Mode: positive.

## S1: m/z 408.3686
81.0191   104 [CH5O4+], 83.0497   203 [C5H7O+], 85.1017   131 [C6H13+], 89.0602   822, 107.0705   58 [C4H11O3+],
111.0443   999 [C6H7O2+], 121.0650   47 [C8H9O+], 133.0860   330, 146.0634   65, 151.0962   47 [C6H15O4+],
177.1121   84, 195.1227   295 [C8H19O5+], 250.1773   105, 391.3425   345 [C22H47O5+ (NH3 lost)]
Which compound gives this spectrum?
Tentative composition C22H50NO5+. (p = 0.58). RT 438 s.
Candidates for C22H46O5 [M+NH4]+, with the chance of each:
- 2-[2-[2-(2-tetradecoxyethoxy)ethoxy]ethoxy]ethanol, CCCCCCCCCCCCCCOCCOCCOCCOCCO (0.29)
- something else (0.71)

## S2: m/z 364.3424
85.1017   157 [C6H13+], 89.0602   967, 97.1015   39, 107.0706   50 [C4H11O3+], 108.0447   999,
126.0550   961, 133.0859   286, 149.0706   49, 151.0964   650 [C6H15O4+], 168.0657   36,
347.3151   205 [C20H43O4+ (NH3 lost)]
Identity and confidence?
Tentative composition C20H46NO4+. (p = 0.65). RT 439 s.
Candidates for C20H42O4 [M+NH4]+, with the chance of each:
- 2-[2-(2-tetradecoxyethoxy)ethoxy]ethanol, CCCCCCCCCCCCCCOCCOCCOCCO (0.38)
- something else (0.62)

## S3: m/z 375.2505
83.0497   55 [C5H7O+], 111.0443   209 [C6H7O2+], 133.0261   242 [C6H6NaO2+], 265.2136   203 [C15H30NaO2+], 375.2504   999 [precursor]
Annotation?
Likely formula C21H36O4 ([M+Na]+, ion C21H36NaO4+). (p = 0.89). RT 439 s.
Candidates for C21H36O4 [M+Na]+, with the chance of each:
- CCCCCCCCCCCCCCC(=O)OCc1ccc(CO)o1 (in silico) (0.16)
- something else (0.84)

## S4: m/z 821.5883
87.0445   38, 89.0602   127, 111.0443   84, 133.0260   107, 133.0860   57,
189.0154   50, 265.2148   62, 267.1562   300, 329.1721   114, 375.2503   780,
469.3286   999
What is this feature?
Low-mass fragments fit 133.0860 C6H13O3+, 111.0443 C6H7O2+, 89.0602 C4H9O2+. RT 440 s.

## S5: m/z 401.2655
83.0495   46 [C5H7O+], 111.0443   183 [C6H7O2+], 133.0260   147 [C6H6NaO2+], 291.2292   373 [C17H32NaO2+], 307.1676   13,
401.2650   999 [precursor]
Identity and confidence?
Tentative composition C23H38NaO4+. (p = 0.54). RT 441 s.

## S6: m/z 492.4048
85.1017   92 [C6H13+], 95.0859   80 [C7H11+], 109.1014   56 [C8H13+], 123.1169   31, 133.1013   38,
147.1168   39, 149.0233   999 [C8H5O3+], 161.1324   72 [C12H17+], 167.0338   174 [C8H7O4+], 203.1794   567 [C15H23+]
Best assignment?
Tentative composition C30H54NO4+. (p = 0.66). RT 442 s.

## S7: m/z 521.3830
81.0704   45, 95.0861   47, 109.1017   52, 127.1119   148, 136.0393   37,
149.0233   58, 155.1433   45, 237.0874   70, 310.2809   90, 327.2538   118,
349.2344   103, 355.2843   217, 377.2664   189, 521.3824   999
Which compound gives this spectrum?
Low-mass fragments fit 155.1433 C10H19O+, 127.1119 C8H15O+, 109.1017 C8H13+, 81.0704 C6H9+. RT 445 s.

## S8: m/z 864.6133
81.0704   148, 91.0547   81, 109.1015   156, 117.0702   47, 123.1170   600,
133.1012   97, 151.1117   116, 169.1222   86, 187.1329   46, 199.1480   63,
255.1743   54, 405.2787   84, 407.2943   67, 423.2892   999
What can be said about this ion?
Low-mass fragments fit 169.1222 C10H17O2+, 151.1117 C10H15O+, 133.1012 C10H13+, 123.1170 C9H15+, 109.1015 C8H13+, 91.0547 C7H7+, 81.0704 C6H9+. RT 446 s.

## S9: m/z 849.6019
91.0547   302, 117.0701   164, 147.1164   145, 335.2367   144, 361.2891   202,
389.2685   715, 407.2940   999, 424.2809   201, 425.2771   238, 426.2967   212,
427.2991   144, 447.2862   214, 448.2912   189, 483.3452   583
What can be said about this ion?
Low-mass fragments fit 147.1164 C11H15+, 117.0701 C9H9+, 91.0547 C7H7+. Possible markers: 91.0547 (benzyl or tropylium). RT 447 s.

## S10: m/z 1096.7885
83.0859   44 [C6H11+], 85.1017   138 [C6H13+], 87.0445   211 [C4H7O2+], 89.0602   999 [C4H9O2+], 97.1017   65 [C7H13+],
111.1169   49 [C8H15+], 117.0913   125 [C6H13O2+], 131.0703   48 [C6H11O3+], 133.0859   463 [C6H13O3+], 161.1170   31,
177.1120   109 [C8H17O4+]
Identity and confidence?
Likely formula C54H110O20 ([M+NH4]+, ion C54H114NO20+). This scan alone may not settle the call. (p = 0.73). RT 449 s.
Candidates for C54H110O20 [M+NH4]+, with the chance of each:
- CCCCCCCCCCCCCCCCOCCOCCOCCOCCOCCOCCOCCOCCOCCOCCOCCOCCOCCOCCOCCOCCOCCOCCOCCO (0.26)
- something else (0.74)

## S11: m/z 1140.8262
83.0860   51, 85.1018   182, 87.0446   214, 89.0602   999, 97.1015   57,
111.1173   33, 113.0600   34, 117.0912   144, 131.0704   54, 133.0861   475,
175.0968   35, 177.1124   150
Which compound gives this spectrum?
Low-mass fragments fit 133.0861 C6H13O3+, 131.0704 C6H11O3+, 117.0912 C6H13O2+, 97.1015 C7H13+, 89.0602 C4H9O2+, 87.0446 C4H7O2+, 83.0860 C6H11+. Possible markers: 133.0861 (polyethylene glycol unit), 89.0602 (polyethylene glycol unit). RT 449 s.

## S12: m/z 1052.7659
83.0862   41 [C6H11+], 85.1017   160 [C6H13+], 87.0445   212 [C4H7O2+], 89.0602   999 [C4H9O2+], 97.1016   67 [C7H13+],
111.1172   35, 117.0912   133 [C6H13O2+], 131.0703   51 [C6H11O3+], 133.0859   454 [C6H13O3+], 177.1120   134 [C8H17O4+]
Annotation?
[M+NH4]+ of C52H106O19; a weak lead is CCCCCCCCCCCCCCCCOCCOCCOCCOCCOCCOCCOCCOCCOCCOCCOCCOCCOCCOCCOCCOCCOCCOCCO or something close to it. Likely class: Organooxygen compounds. (p = 0.68). RT 450 s.
Candidates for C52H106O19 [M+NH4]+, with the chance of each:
- CCCCCCCCCCCCCCCCOCCOCCOCCOCCOCCOCCOCCOCCOCCOCCOCCOCCOCCOCCOCCOCCOCCOCCO (0.68)
- something else (0.32)

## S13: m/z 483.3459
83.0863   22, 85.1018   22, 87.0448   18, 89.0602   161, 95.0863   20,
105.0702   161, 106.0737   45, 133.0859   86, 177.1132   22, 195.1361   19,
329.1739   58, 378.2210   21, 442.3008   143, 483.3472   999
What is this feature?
Low-mass fragments fit 133.0859 C6H13O3+, 105.0702 C8H9+, 89.0602 C4H9O2+. Possible markers: 133.0859 (polyethylene glycol unit), 89.0602 (polyethylene glycol unit). RT 450 s.

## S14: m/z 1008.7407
83.0860   36, 85.1017   170 [C6H13+], 87.0445   193 [C4H7O2+], 89.0602   999 [C4H9O2+], 97.1016   66 [C7H13+],
111.1170   39, 117.0912   128 [C6H13O2+], 131.0703   41 [C6H11O3+], 133.0860   493 [C6H13O3+], 175.0965   32,
177.1120   148 [C8H17O4+]
Identity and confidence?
[M+NH4]+ of C50H102O18; a weak lead is CCCCCCCCCCCCCCCCOCCOCCOCCOCCOCCOCCOCCOCCOCCOCCOCCOCCOCCOCCOCCOCCOCCO or something close to it. (p = 0.56). RT 451 s.
Candidates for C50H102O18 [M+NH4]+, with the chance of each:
- CCCCCCCCCCCCCCCCOCCOCCOCCOCCOCCOCCOCCOCCOCCOCCOCCOCCOCCOCCOCCOCCOCCO (0.56)
- something else (0.44)

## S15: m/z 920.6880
83.0861   47 [C6H11+], 85.1017   160 [C6H13+], 87.0446   161 [C4H7O2+], 89.0602   999 [C4H9O2+], 97.1016   70 [C7H13+],
111.1170   38, 117.0912   113 [C6H13O2+], 131.0703   42 [C6H11O3+], 133.0860   480 [C6H13O3+], 177.1121   148 [C8H17O4+]
Which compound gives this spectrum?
[M+NH4]+ of C46H94O16; a weak lead is CCCCCCCCCCCCCCCCOCCOCCOCCOCCOCCOCCOCCOCCOCCOCCOCCOCCOCCOCCOCCO or something close to it. Likely class: Organooxygen compounds. (p = 0.51). RT 453 s.
Candidates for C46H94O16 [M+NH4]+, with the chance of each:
- CCCCCCCCCCCCCCCCOCCOCCOCCOCCOCCOCCOCCOCCOCCOCCOCCOCCOCCOCCOCCO (0.37)
- something else (0.63)

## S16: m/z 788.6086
83.0860   49 [C6H11+], 85.1017   178 [C6H13+], 87.0445   120 [C4H7O2+], 89.0602   999 [C4H9O2+], 97.1016   79 [C7H13+],
111.1171   41 [C8H15+], 117.0912   103 [C6H13O2+], 131.0702   35, 133.0859   562 [C6H13O3+], 177.1120   177 [C8H17O4+],
313.3096   49 [C20H41O2+], 357.3360   33, 771.5812   31, 788.6099   42 [precursor]
Best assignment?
[M+NH4]+ of C40H82O13; a weak lead is CCCCCCCCCCCCCCCCOCCOCCOCCOCCOCCOCCOCCOCCOCCOCCOCCOCCO or something close to it. Likely class: Organooxygen compounds. (p = 0.52). RT 454 s.
Candidates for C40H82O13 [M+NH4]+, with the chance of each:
- CCCCCCCCCCCCCCCCOCCOCCOCCOCCOCCOCCOCCOCCOCCOCCOCCOCCO (0.38)
- CCCCCCCCC(CCCCCC)COCCOCCOCCOCCOCCOCCOCCOCCOCCOCCOCCOCCO (0.05)
- CCCCCCCCCCCCC(CC)COCCOCCOCCOCCOCCOCCOCCOCCOCCOCCOCCOCCO (0.04)
- something else (0.53)

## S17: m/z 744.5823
83.0860   46 [C6H11+], 85.1017   160 [C6H13+], 87.0445   100 [C4H7O2+], 89.0602   999 [C4H9O2+], 97.1016   75 [C7H13+],
111.1171   36, 117.0912   91 [C6H13O2+], 133.0859   525 [C6H13O3+], 177.1120   177 [C8H17O4+], 221.1381   35,
313.3097   50 [C20H41O2+], 727.5567   40, 744.5825   41 [precursor]
What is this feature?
[M+NH4]+ of C38H78O12; a weak lead is CCCCCCCCCCCCCCCCOCCOCCOCCOCCOCCOCCOCCOCCOCCOCCOCCO or something close to it. Likely class: Organooxygen compounds. (p = 0.63). RT 456 s.
Candidates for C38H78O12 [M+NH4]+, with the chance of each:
- CCCCCCCCCCCCCCCCOCCOCCOCCOCCOCCOCCOCCOCCOCCOCCOCCO (0.63)
- something else (0.37)

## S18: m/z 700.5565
83.0861   50 [C6H11+], 85.1017   167 [C6H13+], 87.0445   76 [C4H7O2+], 89.0602   999 [C4H9O2+], 97.1016   70 [C7H13+],
111.1171   42 [C8H15+], 117.0912   80 [C6H13O2+], 133.0859   531 [C6H13O3+], 177.1120   181 [C8H17O4+], 221.1381   36,
313.3096   56 [C20H41O2+], 357.3364   31, 683.5300   53 [C36H75O11+ (NH3 lost)], 700.5563   39 [precursor]
Which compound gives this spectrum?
[M+NH4]+ of C36H74O11; a weak lead is CCCCCCCCCCCCCCCCOCCOCCOCCOCCOCCOCCOCCOCCOCCOCCO or something close to it. Likely class: Organooxygen compounds. (p = 0.51). RT 458 s.
Candidates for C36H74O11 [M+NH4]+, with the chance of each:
- CCCCCCCCCCCCCCCCOCCOCCOCCOCCOCCOCCOCCOCCOCCOCCO (0.51)
- something else (0.49)

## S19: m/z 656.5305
83.0860   52 [C6H11+], 85.1017   173 [C6H13+], 87.0445   62 [C4H7O2+], 89.0601   999, 97.1015   77 [C7H13+],
111.1170   42 [C8H15+], 117.0911   72 [C6H13O2+], 133.0859   575, 177.1120   186, 313.3096   64 [C20H41O2+],
357.3363   36, 415.2528   35, 639.5038   78 [C34H71O10+ (NH3 lost)], 656.5299   36 [precursor]
Which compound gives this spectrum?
[M+NH4]+ of C34H70O10; a weak lead is CCCCCCCCCCCCCCCCOCCOCCOCCOCCOCCOCCOCCOCCOCCO or something close to it. Likely class: Organooxygen compounds. (p = 0.67). RT 458 s.
Candidates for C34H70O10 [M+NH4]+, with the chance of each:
- CCCCCCCCCCCCCCCCOCCOCCOCCOCCOCCOCCOCCOCCOCCO (0.67)
- something else (0.33)

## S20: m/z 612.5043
83.0861   52 [C6H11+], 85.1017   170 [C6H13+], 87.0445   43 [C4H7O2+], 89.0602   999, 97.1016   70 [C7H13+],
111.1171   44 [C8H15+], 117.0912   60 [C6H13O2+], 133.0859   560, 177.1120   187, 221.1381   31,
313.3095   65 [C20H41O2+], 357.3361   36, 371.2274   56 [C16H35O9+], 595.4773   104 [C32H67O9+ (NH3 lost)]
Best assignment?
[M+NH4]+ of C32H66O9; a weak lead is CCCCCCCCCCCCCCCCOCCOCCOCCOCCOCCOCCOCCOCCO or something close to it. Likely class: Organooxygen compounds. (p = 0.54). RT 460 s.
Candidates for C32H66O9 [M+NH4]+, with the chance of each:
- CCCCCCCCCCCCCCCCOCCOCCOCCOCCOCCOCCOCCOCCO (0.54)
- something else (0.46)

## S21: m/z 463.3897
81.0706   54 [C6H9+], 83.0863   55 [C6H11+], 85.1019   59 [C6H13+], 89.0602   175, 109.1017   48 [C8H13+],
121.0649   999 [C8H9O+], 133.0857   75, 138.0912   88 [C8H12NO+], 149.0238   63 [C8H5O3+], 161.1326   104 [C12H17+],
180.1020   104 [C10H14NO2+], 376.3214   202 [C24H42NO2+ (C4H9NO lost)], 418.2746   125, 418.3303   845 [C26H44NO3+ (C2H7N lost)]
What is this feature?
Tentative composition C28H51N2O3+. (p = 0.77). RT 460 s.

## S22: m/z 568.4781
83.0860   44 [C6H11+], 85.1017   168 [C6H13+], 87.0445   38, 89.0602   999, 97.1016   69 [C7H13+],
111.1171   43 [C8H15+], 117.0911   48 [C6H13O2+], 133.0859   540, 177.1120   169, 313.3096   53,
327.2009   78 [C14H31O8+], 357.3355   35, 551.4514   135 [C30H63O8+ (NH3 lost)]
What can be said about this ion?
[M+NH4]+ of C30H62O8; a weak lead is CCCCCCCCCCCCCCCCOCCOCCOCCOCCOCCOCCOCCO or something close to it. Likely class: Organooxygen compounds. (p = 0.70). RT 460 s.
Candidates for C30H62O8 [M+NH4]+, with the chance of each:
- CCCCCCCCCCCCCCCCOCCOCCOCCOCCOCCOCCOCCO (0.70)
- something else (0.30)

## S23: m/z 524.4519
83.0861   45 [C6H11+], 85.1017   174 [C6H13+], 89.0602   999, 97.1016   64 [C7H13+], 111.1171   39,
133.0859   512, 177.1120   158, 283.1748   138 [C12H27O7+], 313.3098   56, 483.3452   36,
507.4251   207 [C28H59O7+ (NH3 lost)]
Which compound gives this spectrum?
[M+NH4]+ of C28H58O7; a weak lead is CCCCCCCCCCCCCCCCOCCOCCOCCOCCOCCOCCO or something close to it. Likely class: Organooxygen compounds. (p = 0.57). RT 461 s.
Candidates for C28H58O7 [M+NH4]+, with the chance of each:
- CCCCCCCCCCCCCCCCOCCOCCOCCOCCOCCOCCO (0.57)
- something else (0.43)

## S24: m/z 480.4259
83.0860   35, 85.1017   165 [C6H13+], 89.0601   999, 97.1015   54 [C7H13+], 111.1171   30,
133.0859   549, 151.0963   37, 177.1120   110, 239.1486   200 [C10H23O6+], 295.2086   71,
313.3095   41, 463.3986   305 [C26H55O6+ (NH3 lost)]
What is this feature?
[M+NH4]+ of C26H54O6; a weak lead is 2-[2-[2-[2-(2-hexadecoxyethoxy)ethoxy]ethoxy]ethoxy]ethanol, CCCCCCCCCCCCCCCCOCCOCCOCCOCCOCCO or something close to it. Likely class: Organooxygen compounds. (p = 0.69). RT 461 s.
Candidates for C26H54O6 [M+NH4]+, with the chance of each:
- 2-[2-[2-[2-(2-hexadecoxyethoxy)ethoxy]ethoxy]ethoxy]ethanol, CCCCCCCCCCCCCCCCOCCOCCOCCOCCOCCO (0.69)
- something else (0.31)

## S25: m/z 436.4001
83.0861   31, 85.1017   189 [C6H13+], 89.0602   999, 97.1016   45 [C7H13+], 107.0705   68 [C4H11O3+],
121.0649   46 [C8H9O+], 133.0859   412, 149.0232   58, 151.0965   56 [C6H15O4+], 177.1120   101,
195.1226   347 [C8H19O5+], 419.3743   358 [C24H51O5+ (NH3 lost)]
What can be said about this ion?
[M+NH4]+ of C24H50O5; probably 2-[2-[2-(2-hexadecoxyethoxy)ethoxy]ethoxy]ethanol, CCCCCCCCCCCCCCCCOCCOCCOCCOCCO or a near isomer. Likely class: Organooxygen compounds. (p = 0.73). RT 462 s.
Candidates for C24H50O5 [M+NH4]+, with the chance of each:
- 2-[2-[2-(2-hexadecoxyethoxy)ethoxy]ethoxy]ethanol, CCCCCCCCCCCCCCCCOCCOCCOCCOCCO (0.73)
- something else (0.27)

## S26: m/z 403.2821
80.9486   46, 83.0493   43 [C5H7O+], 111.0445   187 [C6H7O2+], 111.1173   41 [C8H15+], 133.0259   206 [C6H6NaO2+],
267.2304   37, 268.2350   139, 293.2454   170 [C17H34NaO2+], 306.8658   64, 306.8939   69,
306.9228   57, 362.3008   37, 385.3320   45, 403.2812   999 [precursor]
What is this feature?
Likely formula C23H40O4 ([M+Na]+, ion C23H40NaO4+). Likely class: Fatty Acyls. This scan alone may not settle the call. (p = 0.91). RT 462 s.
Candidates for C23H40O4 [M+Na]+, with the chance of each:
- CCCCCCCCCCCCCCCCC(=O)OCc1ccc(CO)o1 (in silico) (0.14)
- something else (0.86)

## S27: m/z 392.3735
83.0860   30, 85.1017   165 [C6H13+], 89.0602   999, 97.1016   39, 107.0706   61 [C4H11O3+],
133.0860   295, 149.0233   122, 150.0266   64, 151.0964   691 [C6H15O4+], 375.3467   197 [C22H47O4+ (NH3 lost)]
What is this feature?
[M+NH4]+ of C22H46O4; probably 2-[2-(2-hexadecoxyethoxy)ethoxy]ethanol, CCCCCCCCCCCCCCCCOCCOCCOCCO or a near isomer. Likely class: Organooxygen compounds. (p = 0.71). RT 463 s.
Candidates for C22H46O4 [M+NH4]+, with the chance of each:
- 2-[2-(2-hexadecoxyethoxy)ethoxy]ethanol, CCCCCCCCCCCCCCCCOCCOCCOCCO (0.71)
- something else (0.29)

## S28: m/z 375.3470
80.9485   58, 85.1017   152 [C6H13+], 89.0602   999, 97.1017   50 [C7H13+], 107.0607   61,
107.0707   42 [C4H11O3+], 110.0603   180, 125.0710   114, 133.0861   175, 139.0867   45,
151.0963   412 [C6H15O4+], 334.2710   30
Identity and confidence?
[M+H]+ of C22H46O4; a weak lead is 2-[2-(2-hexadecoxyethoxy)ethoxy]ethanol, CCCCCCCCCCCCCCCCOCCOCCOCCO or something close to it. Likely class: Organooxygen compounds. (p = 0.69). RT 464 s.
Candidates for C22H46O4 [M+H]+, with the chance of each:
- 2-[2-(2-hexadecoxyethoxy)ethoxy]ethanol, CCCCCCCCCCCCCCCCOCCOCCOCCO (0.69)
- something else (0.31)

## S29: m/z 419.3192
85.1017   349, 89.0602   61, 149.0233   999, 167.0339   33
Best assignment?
Low-mass fragments fit 89.0602 C4H9O2+, 85.1017 C6H13+. Tentative formulas, best first: C23H47O4S+ (92% of fragment height). The first would be C23H46O4S as [M+H]+. RT 465 s.

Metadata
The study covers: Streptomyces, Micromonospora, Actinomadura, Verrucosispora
MS platform: Q Exactive
Preparation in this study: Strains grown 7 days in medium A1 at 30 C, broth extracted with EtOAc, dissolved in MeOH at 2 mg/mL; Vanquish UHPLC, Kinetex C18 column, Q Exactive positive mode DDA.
Material: bacterial culture crude extract
Time: 7 days
Medium: medium A1
Extract: ethyl acetate
Method: Q Exactive, C18, positive mode
Strain: PTE-040
Dataset: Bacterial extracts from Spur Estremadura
